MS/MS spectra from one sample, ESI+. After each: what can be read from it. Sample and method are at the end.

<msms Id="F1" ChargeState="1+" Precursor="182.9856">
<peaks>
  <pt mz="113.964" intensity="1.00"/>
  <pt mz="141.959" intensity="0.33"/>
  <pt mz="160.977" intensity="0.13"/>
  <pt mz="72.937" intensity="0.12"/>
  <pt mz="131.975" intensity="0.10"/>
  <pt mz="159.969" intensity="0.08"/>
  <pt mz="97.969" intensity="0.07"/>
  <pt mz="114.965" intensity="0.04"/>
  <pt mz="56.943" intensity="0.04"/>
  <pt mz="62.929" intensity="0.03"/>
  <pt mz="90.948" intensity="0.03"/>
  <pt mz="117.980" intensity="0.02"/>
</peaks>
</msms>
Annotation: Likely inorganic or metal-containing ion. tR 370 s.

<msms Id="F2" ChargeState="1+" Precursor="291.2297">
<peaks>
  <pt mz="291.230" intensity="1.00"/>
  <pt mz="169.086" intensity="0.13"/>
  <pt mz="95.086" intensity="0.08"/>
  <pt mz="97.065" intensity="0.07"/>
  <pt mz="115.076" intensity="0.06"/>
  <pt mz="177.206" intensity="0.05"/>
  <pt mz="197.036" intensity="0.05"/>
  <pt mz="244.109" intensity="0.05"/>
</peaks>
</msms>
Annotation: Composition C17H32NaO2+; not identified further. This ion alone may not settle the call. tR 363 s.

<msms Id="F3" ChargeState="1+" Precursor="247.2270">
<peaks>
  <pt mz="124.087" intensity="1.00"/>
  <pt mz="89.060" intensity="0.51"/>
  <pt mz="57.070" intensity="0.32" label="C4H9+"/>
  <pt mz="71.086" intensity="0.32" label="C5H11+"/>
  <pt mz="85.101" intensity="0.24" label="C6H13+"/>
  <pt mz="107.070" intensity="0.20" label="C4H11O3+"/>
  <pt mz="224.927" intensity="0.11"/>
  <pt mz="201.899" intensity="0.06"/>
  <pt mz="59.050" intensity="0.05" label="C3H7O+"/>
  <pt mz="113.060" intensity="0.05"/>
  <pt mz="148.088" intensity="0.05"/>
  <pt mz="147.118" intensity="0.04"/>
  <pt mz="141.092" intensity="0.04"/>
  <pt mz="52.908" intensity="0.03"/>
</peaks>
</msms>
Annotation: Composition C14H31O3+; not identified further. Likely class: Organooxygen compounds. tR 346 s.

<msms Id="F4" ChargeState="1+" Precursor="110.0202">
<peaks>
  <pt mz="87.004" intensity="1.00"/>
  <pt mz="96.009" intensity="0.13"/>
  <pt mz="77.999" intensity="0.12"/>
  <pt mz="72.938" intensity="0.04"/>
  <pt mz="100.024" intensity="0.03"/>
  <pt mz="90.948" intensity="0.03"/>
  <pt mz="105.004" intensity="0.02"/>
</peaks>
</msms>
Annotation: Reads as magnesium adduct ion (MgC2H4N3O+). tR 361 s.

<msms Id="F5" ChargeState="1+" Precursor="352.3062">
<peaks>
  <pt mz="89.060" intensity="1.00"/>
  <pt mz="133.086" intensity="0.37"/>
  <pt mz="85.101" intensity="0.26" label="C6H13+"/>
  <pt mz="71.086" intensity="0.21" label="C5H11+"/>
  <pt mz="57.070" intensity="0.16" label="C4H9+"/>
  <pt mz="195.123" intensity="0.15" label="C8H19O5+"/>
  <pt mz="177.112" intensity="0.06"/>
  <pt mz="107.070" intensity="0.06" label="C4H11O3+"/>
  <pt mz="151.097" intensity="0.04"/>
  <pt mz="123.042" intensity="0.03"/>
  <pt mz="97.065" intensity="0.03"/>
  <pt mz="73.065" intensity="0.03"/>
  <pt mz="95.086" intensity="0.03"/>
  <pt mz="123.081" intensity="0.03"/>
  <pt mz="219.789" intensity="0.03"/>
  <pt mz="81.070" intensity="0.02"/>
  <pt mz="229.218" intensity="0.02"/>
  <pt mz="261.781" intensity="0.02"/>
</peaks>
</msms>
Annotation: [M+NH4]+ of C18H38O5; a weak lead is 2-[2-[2-(2-decoxyethoxy)ethoxy]ethoxy]ethanol, CCCCCCCCCCOCCOCCOCCOCCO or something close to it. Likely class: Organooxygen compounds. tR 346 s.
Candidates for C18H38O5 [M+NH4]+, with the chance of each: 2-[2-[2-(2-decoxyethoxy)ethoxy]ethoxy]ethanol, CCCCCCCCCCOCCOCCOCCOCCO: 0.58; 2-[2-[2-[2-(8-methylnonoxy)ethoxy]ethoxy]ethoxy]ethanol, CC(C)CCCCCCCOCCOCCOCCOCCO: 0.08; other: 0.34

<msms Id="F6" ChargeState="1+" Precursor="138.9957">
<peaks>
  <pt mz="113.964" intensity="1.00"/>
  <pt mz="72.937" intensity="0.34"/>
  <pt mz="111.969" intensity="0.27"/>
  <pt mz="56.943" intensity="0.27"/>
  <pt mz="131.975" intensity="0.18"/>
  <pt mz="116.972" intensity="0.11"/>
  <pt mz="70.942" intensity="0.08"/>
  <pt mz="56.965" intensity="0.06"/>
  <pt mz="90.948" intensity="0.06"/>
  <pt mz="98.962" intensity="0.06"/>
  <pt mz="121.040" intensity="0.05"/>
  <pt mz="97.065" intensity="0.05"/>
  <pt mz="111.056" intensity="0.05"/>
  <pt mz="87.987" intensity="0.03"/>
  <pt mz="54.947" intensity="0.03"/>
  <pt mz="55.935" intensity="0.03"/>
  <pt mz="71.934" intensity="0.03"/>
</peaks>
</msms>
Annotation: Likely inorganic or metal-containing ion. tR 348 s.

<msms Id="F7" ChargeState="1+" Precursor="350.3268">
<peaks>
  <pt mz="89.060" intensity="1.00"/>
  <pt mz="151.097" intensity="0.69" label="C6H15O4+"/>
  <pt mz="133.086" intensity="0.15"/>
  <pt mz="152.100" intensity="0.09"/>
  <pt mz="90.063" intensity="0.08"/>
  <pt mz="107.070" intensity="0.05" label="C4H11O3+"/>
  <pt mz="57.070" intensity="0.03"/>
  <pt mz="71.086" intensity="0.03"/>
  <pt mz="134.090" intensity="0.03"/>
  <pt mz="109.101" intensity="0.02"/>
</peaks>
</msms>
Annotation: [M+NH4]+ of C19H40O4; a weak lead is 2-[2-(2-tridecoxyethoxy)ethoxy]ethanol, CCCCCCCCCCCCCOCCOCCOCCO or something close to it. Likely class: Organooxygen compounds. tR 405 s.
Candidates for C19H40O4 [M+NH4]+, with the chance of each: 2-[2-(2-tridecoxyethoxy)ethoxy]ethanol, CCCCCCCCCCCCCOCCOCCOCCO: 0.50; 2-[2-(2-tridecan-2-yloxyethoxy)ethoxy]ethanol, CCCCCCCCCCCC(C)OCCOCCOCCO: 0.09; other: 0.41

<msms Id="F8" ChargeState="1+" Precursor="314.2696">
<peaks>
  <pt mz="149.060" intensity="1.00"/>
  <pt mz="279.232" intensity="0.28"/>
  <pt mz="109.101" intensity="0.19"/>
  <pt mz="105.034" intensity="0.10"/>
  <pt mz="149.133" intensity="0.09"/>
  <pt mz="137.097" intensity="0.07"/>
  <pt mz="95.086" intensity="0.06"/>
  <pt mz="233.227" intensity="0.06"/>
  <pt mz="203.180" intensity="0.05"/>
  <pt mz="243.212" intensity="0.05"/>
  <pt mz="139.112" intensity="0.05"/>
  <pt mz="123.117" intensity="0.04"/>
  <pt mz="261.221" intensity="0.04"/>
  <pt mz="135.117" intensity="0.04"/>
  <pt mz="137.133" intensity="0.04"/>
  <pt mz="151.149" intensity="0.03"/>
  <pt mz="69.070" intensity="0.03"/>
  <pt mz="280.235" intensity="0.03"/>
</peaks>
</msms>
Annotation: C18H36NO3+; most likely C18H32O3 as [M+NH4]+. No structure assigned. tR 341 s.

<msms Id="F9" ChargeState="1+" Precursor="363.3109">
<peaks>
  <pt mz="89.060" intensity="1.00"/>
  <pt mz="133.086" intensity="0.44"/>
  <pt mz="195.124" intensity="0.18" label="C8H19O5+"/>
  <pt mz="151.096" intensity="0.10" label="C6H15O4+"/>
  <pt mz="97.065" intensity="0.07" label="C6H9O+"/>
  <pt mz="177.113" intensity="0.07"/>
  <pt mz="111.081" intensity="0.05" label="C7H11O+"/>
  <pt mz="101.060" intensity="0.05" label="C5H9O2+"/>
  <pt mz="99.045" intensity="0.05" label="C5H7O2+"/>
  <pt mz="123.080" intensity="0.04" label="C8H11O+"/>
  <pt mz="57.070" intensity="0.04"/>
  <pt mz="113.061" intensity="0.03"/>
  <pt mz="133.928" intensity="0.03"/>
  <pt mz="176.957" intensity="0.03"/>
  <pt mz="137.060" intensity="0.03"/>
  <pt mz="56.994" intensity="0.03"/>
  <pt mz="64.944" intensity="0.03"/>
</peaks>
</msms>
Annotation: [M+H]+ of C20H42O5; a weak lead is 3,6,9,12-Tetraoxatetracosan-1-ol, CCCCCCCCCCCCOCCOCCOCCOCCO or something close to it. Likely class: Organooxygen compounds. tR 386 s.
Candidates for C20H42O5 [M+H]+, with the chance of each: 3,6,9,12-Tetraoxatetracosan-1-ol, CCCCCCCCCCCCOCCOCCOCCOCCO: 0.58; other: 0.42

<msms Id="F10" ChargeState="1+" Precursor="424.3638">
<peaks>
  <pt mz="89.060" intensity="1.00"/>
  <pt mz="133.086" intensity="0.69"/>
  <pt mz="239.149" intensity="0.18" label="C10H23O6+"/>
  <pt mz="134.090" intensity="0.08"/>
  <pt mz="90.063" intensity="0.07"/>
  <pt mz="177.113" intensity="0.07"/>
  <pt mz="151.097" intensity="0.06" label="C6H15O4+"/>
  <pt mz="195.124" intensity="0.05" label="C8H19O5+"/>
  <pt mz="240.153" intensity="0.04"/>
</peaks>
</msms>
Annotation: Likely Laureth-5, CCCCCCCCCCCCOCCOCCOCCOCCOCCO or a close isomer (C22H46O6, [M+NH4]+). Likely class: Organooxygen compounds. tR 385 s.
Candidates for C22H46O6 [M+NH4]+, with the chance of each: Laureth-5, CCCCCCCCCCCCOCCOCCOCCOCCOCCO: 0.49; CCCCCCCCCCC(C)OCCOCCOCCOCCOCCO: 0.17; CCCCCCCCCC(CC)OCCOCCOCCOCCOCCO: 0.09; CCCCCCCC(CCCC)OCCOCCOCCOCCOCCO: 0.04; other: 0.21

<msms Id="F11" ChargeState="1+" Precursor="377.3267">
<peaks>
  <pt mz="89.060" intensity="1.00"/>
  <pt mz="133.086" intensity="0.48"/>
  <pt mz="195.123" intensity="0.20" label="C8H19O5+"/>
  <pt mz="151.097" intensity="0.08" label="C6H15O4+"/>
  <pt mz="107.070" intensity="0.06" label="C4H11O3+"/>
  <pt mz="99.044" intensity="0.06" label="C5H7O2+"/>
  <pt mz="97.065" intensity="0.06" label="C6H9O+"/>
  <pt mz="71.050" intensity="0.05" label="C4H7O+"/>
  <pt mz="123.081" intensity="0.05" label="C8H11O+"/>
  <pt mz="57.070" intensity="0.05" label="C4H9+"/>
  <pt mz="177.112" intensity="0.05"/>
  <pt mz="87.044" intensity="0.05" label="C4H7O2+"/>
  <pt mz="57.034" intensity="0.04" label="C3H5O+"/>
  <pt mz="113.060" intensity="0.04"/>
  <pt mz="134.091" intensity="0.03"/>
  <pt mz="116.059" intensity="0.03"/>
  <pt mz="55.055" intensity="0.02"/>
  <pt mz="107.046" intensity="0.02"/>
</peaks>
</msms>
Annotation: [M+H]+ of C21H44O5; a weak lead is 2-[2-[2-(2-tridecoxyethoxy)ethoxy]ethoxy]ethanol, CCCCCCCCCCCCCOCCOCCOCCOCCO or something close to it. Likely class: Organooxygen compounds. tR 406 s.
Candidates for C21H44O5 [M+H]+, with the chance of each: 2-[2-[2-(2-tridecoxyethoxy)ethoxy]ethoxy]ethanol, CCCCCCCCCCCCCOCCOCCOCCOCCO: 0.42; other: 0.58

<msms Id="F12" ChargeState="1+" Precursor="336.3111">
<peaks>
  <pt mz="89.060" intensity="1.00"/>
  <pt mz="151.097" intensity="0.43" label="C6H15O4+"/>
  <pt mz="71.086" intensity="0.20" label="C5H11+"/>
  <pt mz="57.070" intensity="0.18" label="C4H9+"/>
  <pt mz="133.086" intensity="0.15"/>
  <pt mz="85.101" intensity="0.14" label="C6H13+"/>
  <pt mz="97.065" intensity="0.09" label="C6H9O+"/>
  <pt mz="123.081" intensity="0.08" label="C8H11O+"/>
  <pt mz="115.075" intensity="0.08" label="C6H11O2+"/>
  <pt mz="107.071" intensity="0.05" label="C4H11O3+"/>
  <pt mz="101.060" intensity="0.05" label="C5H9O2+"/>
  <pt mz="59.050" intensity="0.04" label="C3H7O+"/>
  <pt mz="69.070" intensity="0.04"/>
  <pt mz="67.055" intensity="0.03"/>
  <pt mz="83.086" intensity="0.03"/>
  <pt mz="125.059" intensity="0.03"/>
  <pt mz="81.071" intensity="0.03"/>
  <pt mz="99.044" intensity="0.03"/>
</peaks>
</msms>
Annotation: Likely Triethylene Glycol Monododecyl Ether, CCCCCCCCCCCCOCCOCCOCCO or a close isomer (C18H38O4, [M+NH4]+). Likely class: Organooxygen compounds. tR 390 s.
Candidates for C18H38O4 [M+NH4]+, with the chance of each: Triethylene Glycol Monododecyl Ether, CCCCCCCCCCCCOCCOCCOCCO: 0.77; 2-[2-[2-(10-methylundecoxy)ethoxy]ethoxy]ethanol, CC(C)CCCCCCCCCOCCOCCOCCO: 0.03; other: 0.20

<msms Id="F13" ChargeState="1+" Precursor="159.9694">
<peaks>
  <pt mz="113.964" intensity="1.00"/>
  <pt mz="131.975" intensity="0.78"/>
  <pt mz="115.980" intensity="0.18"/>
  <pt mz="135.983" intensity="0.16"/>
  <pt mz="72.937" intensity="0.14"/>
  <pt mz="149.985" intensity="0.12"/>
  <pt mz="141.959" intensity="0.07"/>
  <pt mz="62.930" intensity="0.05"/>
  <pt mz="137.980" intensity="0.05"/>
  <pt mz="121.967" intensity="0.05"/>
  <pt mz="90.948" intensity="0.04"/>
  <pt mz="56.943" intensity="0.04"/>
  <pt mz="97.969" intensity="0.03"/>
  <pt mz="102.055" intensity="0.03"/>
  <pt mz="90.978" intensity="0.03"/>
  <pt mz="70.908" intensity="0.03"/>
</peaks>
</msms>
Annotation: Likely inorganic or metal-containing ion. tR 362 s.

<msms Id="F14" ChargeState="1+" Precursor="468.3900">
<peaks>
  <pt mz="89.060" intensity="1.00"/>
  <pt mz="133.086" intensity="0.65"/>
  <pt mz="177.112" intensity="0.11"/>
  <pt mz="283.176" intensity="0.09" label="C12H27O7+"/>
  <pt mz="239.149" intensity="0.04" label="C10H23O6+"/>
  <pt mz="134.090" intensity="0.03"/>
  <pt mz="195.123" intensity="0.03"/>
  <pt mz="90.063" intensity="0.02"/>
  <pt mz="151.097" intensity="0.02"/>
</peaks>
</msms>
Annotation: C24H54NO7+; most likely C24H50O7 as [M+NH4]+. No structure assigned. Likely class: Organooxygen compounds. tR 383 s.
Candidates for C24H50O7 [M+NH4]+, with the chance of each: Hexaethylene glycol monododecyl ether, CCCCCCCCCCCCOCCOCCOCCOCCOCCOCCO: 0.15; CCCCCCCCCCC(C)OCCOCCOCCOCCOCCOCCO (in silico): 0.05; CCCCCCCC(CCCC)OCCOCCOCCOCCOCCOCCO: 0.04; other: 0.76

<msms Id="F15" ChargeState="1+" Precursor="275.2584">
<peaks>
  <pt mz="89.060" intensity="1.00"/>
  <pt mz="57.070" intensity="0.72" label="C4H9+"/>
  <pt mz="71.086" intensity="0.60" label="C5H11+"/>
  <pt mz="107.070" intensity="0.44" label="C4H11O3+"/>
  <pt mz="85.101" intensity="0.29" label="C6H13+"/>
  <pt mz="101.060" intensity="0.18" label="C5H9O2+"/>
  <pt mz="183.102" intensity="0.16"/>
  <pt mz="113.060" intensity="0.11"/>
  <pt mz="147.171" intensity="0.11"/>
  <pt mz="113.964" intensity="0.11"/>
  <pt mz="97.065" intensity="0.10" label="C6H9O+"/>
  <pt mz="212.168" intensity="0.09"/>
  <pt mz="121.101" intensity="0.08" label="C9H13+"/>
  <pt mz="107.059" intensity="0.08"/>
  <pt mz="123.901" intensity="0.07"/>
</peaks>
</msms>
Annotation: [M+H]+ of C16H34O3; a weak lead is 2-(2-dodecoxyethoxy)ethanol, CCCCCCCCCCCCOCCOCCO or something close to it. Likely class: Organooxygen compounds. tR 392 s.
Candidates for C16H34O3 [M+H]+, with the chance of each: 2-(2-dodecoxyethoxy)ethanol, CCCCCCCCCCCCOCCOCCO: 0.65; 3-dodecoxy-2-methoxypropan-1-ol, CCCCCCCCCCCCOCC(CO)OC: 0.03; other: 0.32

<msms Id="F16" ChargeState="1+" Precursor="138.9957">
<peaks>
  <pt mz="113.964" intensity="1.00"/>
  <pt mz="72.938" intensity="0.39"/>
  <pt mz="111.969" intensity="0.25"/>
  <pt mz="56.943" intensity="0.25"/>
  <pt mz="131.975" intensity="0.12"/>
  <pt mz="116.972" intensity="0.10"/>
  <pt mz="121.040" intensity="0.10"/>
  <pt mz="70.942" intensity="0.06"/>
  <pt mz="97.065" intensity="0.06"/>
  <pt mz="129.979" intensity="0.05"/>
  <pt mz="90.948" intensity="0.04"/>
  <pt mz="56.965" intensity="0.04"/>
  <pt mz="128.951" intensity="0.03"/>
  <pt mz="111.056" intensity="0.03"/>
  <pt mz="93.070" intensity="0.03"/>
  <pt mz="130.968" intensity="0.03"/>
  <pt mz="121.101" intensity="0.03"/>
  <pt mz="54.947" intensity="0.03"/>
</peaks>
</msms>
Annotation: Likely inorganic or metal-containing ion. tR 385 s.

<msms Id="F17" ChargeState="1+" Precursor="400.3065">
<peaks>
  <pt mz="89.060" intensity="1.00"/>
  <pt mz="121.065" intensity="0.95" label="C8H9O+"/>
  <pt mz="165.091" intensity="0.93" label="C10H13O2+"/>
  <pt mz="271.155" intensity="0.75" label="C14H23O5+ (*c1ccc(OCCOCCOCCOCCO)cc1)"/>
  <pt mz="57.070" intensity="0.61" label="C4H9+ (*C(C)(C)C)"/>
  <pt mz="133.086" intensity="0.46"/>
  <pt mz="209.118" intensity="0.17" label="C12H17O3+"/>
  <pt mz="147.081" intensity="0.14" label="C10H11O+"/>
  <pt mz="277.217" intensity="0.12"/>
  <pt mz="296.296" intensity="0.10" label="C19H38NO+"/>
  <pt mz="177.113" intensity="0.08"/>
  <pt mz="93.070" intensity="0.08" label="C7H9+"/>
  <pt mz="233.190" intensity="0.07"/>
  <pt mz="183.103" intensity="0.07" label="C10H15O3+"/>
  <pt mz="311.296" intensity="0.06" label="C20H39O2+"/>
  <pt mz="123.042" intensity="0.05"/>
  <pt mz="272.158" intensity="0.05"/>
  <pt mz="227.129" intensity="0.05" label="C12H19O4+"/>
</peaks>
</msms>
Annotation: Likely Triton X-45(n=4), CC(C)(C)CC(C)(C)c1ccc(OCCOCCOCCOCCO)cc1 (C22H38O5, [M+NH4]+). Likely class: Benzene and substituted derivatives. tR 354 s.
Candidates for C22H38O5 [M+NH4]+, with the chance of each: Triton X-45(n=4), CC(C)(C)CC(C)(C)c1ccc(OCCOCCOCCOCCO)cc1: 0.79; other: 0.21

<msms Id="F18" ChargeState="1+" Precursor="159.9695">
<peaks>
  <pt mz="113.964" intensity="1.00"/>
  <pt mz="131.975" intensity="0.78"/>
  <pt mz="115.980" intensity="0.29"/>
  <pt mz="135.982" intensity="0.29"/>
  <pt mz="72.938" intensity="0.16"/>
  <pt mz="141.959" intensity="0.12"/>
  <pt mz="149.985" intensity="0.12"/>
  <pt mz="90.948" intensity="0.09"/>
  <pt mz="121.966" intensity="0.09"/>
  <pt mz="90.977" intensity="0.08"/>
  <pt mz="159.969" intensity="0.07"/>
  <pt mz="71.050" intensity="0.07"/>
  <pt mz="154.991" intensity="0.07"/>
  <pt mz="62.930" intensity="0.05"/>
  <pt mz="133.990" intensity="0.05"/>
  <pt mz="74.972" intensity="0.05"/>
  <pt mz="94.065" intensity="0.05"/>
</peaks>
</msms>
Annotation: Likely inorganic or metal-containing ion. tR 389 s.

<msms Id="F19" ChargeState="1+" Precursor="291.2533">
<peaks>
  <pt mz="89.060" intensity="1.00"/>
  <pt mz="85.101" intensity="0.33" label="C6H13+"/>
  <pt mz="71.086" intensity="0.29" label="C5H11+"/>
  <pt mz="57.070" intensity="0.26" label="C4H9+"/>
  <pt mz="133.086" intensity="0.16"/>
  <pt mz="151.096" intensity="0.07" label="C6H15O4+"/>
  <pt mz="101.060" intensity="0.06" label="C5H9O2+"/>
  <pt mz="97.065" intensity="0.05" label="C6H9O+"/>
  <pt mz="83.086" intensity="0.05" label="C6H11+"/>
  <pt mz="123.081" intensity="0.05" label="C8H11O+"/>
  <pt mz="90.064" intensity="0.04"/>
  <pt mz="74.089" intensity="0.04"/>
</peaks>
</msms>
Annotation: [M+H]+ of C16H34O4; a weak lead is 2-[2-(2-decoxyethoxy)ethoxy]ethanol, CCCCCCCCCCOCCOCCOCCO or something close to it. Likely class: Organooxygen compounds. tR 345 s.
Candidates for C16H34O4 [M+H]+, with the chance of each: 2-[2-(2-decoxyethoxy)ethoxy]ethanol, CCCCCCCCCCOCCOCCOCCO: 0.53; 2-[2-(2-decan-2-yloxyethoxy)ethoxy]ethanol, CCCCCCCCC(C)OCCOCCOCCO: 0.04; other: 0.43

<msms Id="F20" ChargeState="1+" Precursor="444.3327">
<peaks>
  <pt mz="89.060" intensity="1.00"/>
  <pt mz="121.065" intensity="0.80" label="C8H9O+"/>
  <pt mz="133.086" intensity="0.77"/>
  <pt mz="165.091" intensity="0.62" label="C10H13O2+"/>
  <pt mz="57.070" intensity="0.49" label="C4H9+ (*C(C)(C)C)"/>
  <pt mz="315.182" intensity="0.30" label="C16H27O6+ (*c1ccc(OCCOCCOCCOCCOCCO)cc1)"/>
  <pt mz="277.217" intensity="0.25"/>
  <pt mz="209.118" intensity="0.23" label="C12H17O3+"/>
  <pt mz="233.190" intensity="0.19" label="C16H25O+ (*CCOc1ccc(C(C)(C)CC(C)(C)C)cc1)"/>
  <pt mz="147.081" intensity="0.11" label="C10H11O+"/>
  <pt mz="177.113" intensity="0.09"/>
  <pt mz="87.044" intensity="0.08" label="C4H7O2+"/>
  <pt mz="271.155" intensity="0.05" label="C14H23O5+"/>
  <pt mz="97.065" intensity="0.05" label="C6H9O+"/>
  <pt mz="149.096" intensity="0.05" label="C10H13O+"/>
  <pt mz="123.081" intensity="0.05" label="C8H11O+"/>
  <pt mz="351.341" intensity="0.05"/>
  <pt mz="210.119" intensity="0.05"/>
</peaks>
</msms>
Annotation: Likely CC(C)(C)CC(C)(C)c1ccc(OCCOCCOCCOCCOCCO)cc1 (C24H42O6, [M+NH4]+). Likely class: Benzene and substituted derivatives. tR 355 s.
Candidates for C24H42O6 [M+NH4]+, with the chance of each: CC(C)(C)CC(C)(C)c1ccc(OCCOCCOCCOCCOCCO)cc1: 0.75; other: 0.25

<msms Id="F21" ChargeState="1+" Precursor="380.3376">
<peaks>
  <pt mz="89.060" intensity="1.00"/>
  <pt mz="133.086" intensity="0.56"/>
  <pt mz="195.123" intensity="0.42" label="C8H19O5+"/>
  <pt mz="90.063" intensity="0.10"/>
  <pt mz="196.127" intensity="0.10"/>
  <pt mz="151.097" intensity="0.08" label="C6H15O4+"/>
  <pt mz="134.090" intensity="0.07"/>
  <pt mz="107.071" intensity="0.07" label="C4H11O3+"/>
  <pt mz="177.113" intensity="0.07"/>
  <pt mz="71.086" intensity="0.02"/>
  <pt mz="178.116" intensity="0.02"/>
</peaks>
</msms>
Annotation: [M+NH4]+ of C20H42O5; a weak lead is 3,6,9,12-Tetraoxatetracosan-1-ol, CCCCCCCCCCCCOCCOCCOCCOCCO or something close to it. Likely class: Organooxygen compounds. tR 386 s.
Candidates for C20H42O5 [M+NH4]+, with the chance of each: 3,6,9,12-Tetraoxatetracosan-1-ol, CCCCCCCCCCCCOCCOCCOCCOCCO: 0.69; 2-[2-[2-(2-dodecan-2-yloxyethoxy)ethoxy]ethoxy]ethanol, CCCCCCCCCCC(C)OCCOCCOCCOCCO: 0.09; 2-[2-[2-(2-dodecan-3-yloxyethoxy)ethoxy]ethoxy]ethanol, CCCCCCCCCC(CC)OCCOCCOCCOCCO: 0.06; other: 0.16

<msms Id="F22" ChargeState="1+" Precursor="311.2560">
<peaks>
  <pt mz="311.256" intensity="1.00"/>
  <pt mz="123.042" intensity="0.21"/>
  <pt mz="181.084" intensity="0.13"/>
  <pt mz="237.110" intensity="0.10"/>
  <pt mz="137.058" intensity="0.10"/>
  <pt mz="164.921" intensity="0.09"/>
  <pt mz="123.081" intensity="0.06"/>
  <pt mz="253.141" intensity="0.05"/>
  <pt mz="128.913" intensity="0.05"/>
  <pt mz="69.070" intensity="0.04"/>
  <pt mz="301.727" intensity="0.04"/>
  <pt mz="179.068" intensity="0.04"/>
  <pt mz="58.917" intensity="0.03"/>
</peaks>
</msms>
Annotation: Composition C17H36NaO3+; not identified further. This ion alone may not settle the call. tR 407 s.

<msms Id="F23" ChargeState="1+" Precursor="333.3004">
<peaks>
  <pt mz="89.060" intensity="1.00"/>
  <pt mz="149.060" intensity="0.33"/>
  <pt mz="151.097" intensity="0.29" label="C6H15O4+"/>
  <pt mz="150.064" intensity="0.27"/>
  <pt mz="133.086" intensity="0.14"/>
  <pt mz="113.060" intensity="0.08" label="C6H9O2+"/>
  <pt mz="97.065" intensity="0.06" label="C6H9O+"/>
  <pt mz="115.076" intensity="0.05" label="C6H11O2+"/>
  <pt mz="57.070" intensity="0.04" label="C4H9+"/>
  <pt mz="107.071" intensity="0.04"/>
  <pt mz="109.065" intensity="0.04"/>
  <pt mz="225.071" intensity="0.03"/>
  <pt mz="118.834" intensity="0.03"/>
  <pt mz="55.055" intensity="0.03"/>
</peaks>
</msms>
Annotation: [M+H]+ of C19H40O4; a weak lead is 2-[2-(2-tridecoxyethoxy)ethoxy]ethanol, CCCCCCCCCCCCCOCCOCCOCCO or something close to it. Likely class: Organooxygen compounds. tR 405 s.
Candidates for C19H40O4 [M+H]+, with the chance of each: 2-[2-(2-tridecoxyethoxy)ethoxy]ethanol, CCCCCCCCCCCCCOCCOCCOCCO: 0.67; 2-[2-[2-(11-methyldodecoxy)ethoxy]ethoxy]ethanol, CC(C)CCCCCCCCCCOCCOCCOCCO: 0.03; other: 0.30

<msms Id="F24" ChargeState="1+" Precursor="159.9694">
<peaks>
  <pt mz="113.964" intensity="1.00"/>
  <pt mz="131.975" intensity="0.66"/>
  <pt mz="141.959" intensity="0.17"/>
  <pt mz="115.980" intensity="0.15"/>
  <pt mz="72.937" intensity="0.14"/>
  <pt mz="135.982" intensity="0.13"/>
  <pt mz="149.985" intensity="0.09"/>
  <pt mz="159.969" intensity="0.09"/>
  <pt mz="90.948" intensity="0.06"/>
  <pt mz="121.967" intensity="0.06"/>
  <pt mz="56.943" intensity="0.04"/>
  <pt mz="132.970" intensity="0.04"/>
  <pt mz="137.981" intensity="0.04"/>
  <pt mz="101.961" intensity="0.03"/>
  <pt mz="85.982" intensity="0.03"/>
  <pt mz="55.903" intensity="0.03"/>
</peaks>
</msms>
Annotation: Likely inorganic or metal-containing ion. tR 339 s.

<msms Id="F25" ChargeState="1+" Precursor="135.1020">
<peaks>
  <pt mz="73.065" intensity="1.00" label="C4H9O+"/>
  <pt mz="89.060" intensity="0.14" label="C4H9O2+"/>
  <pt mz="64.928" intensity="0.05"/>
  <pt mz="86.098" intensity="0.03"/>
  <pt mz="124.969" intensity="0.03"/>
  <pt mz="65.093" intensity="0.02"/>
  <pt mz="60.088" intensity="0.02"/>
</peaks>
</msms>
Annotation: [M+H]+ of C6H14O3; a weak lead is 2-(2-Ethoxyethoxy)ethanol, CCOCCOCCO or something close to it. Likely class: Organooxygen compounds. tR 383 s.
Candidates for C6H14O3 [M+H]+, with the chance of each: 2-(2-Ethoxyethoxy)ethanol, CCOCCOCCO: 0.47; other: 0.53

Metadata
Acquired on: Q Exactive
Study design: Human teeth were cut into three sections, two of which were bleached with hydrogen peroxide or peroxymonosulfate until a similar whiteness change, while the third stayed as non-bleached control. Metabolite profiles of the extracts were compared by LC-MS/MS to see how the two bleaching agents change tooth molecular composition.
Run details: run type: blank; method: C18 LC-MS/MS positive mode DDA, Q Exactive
Dataset: phase 3 300 human teeth samples
Repository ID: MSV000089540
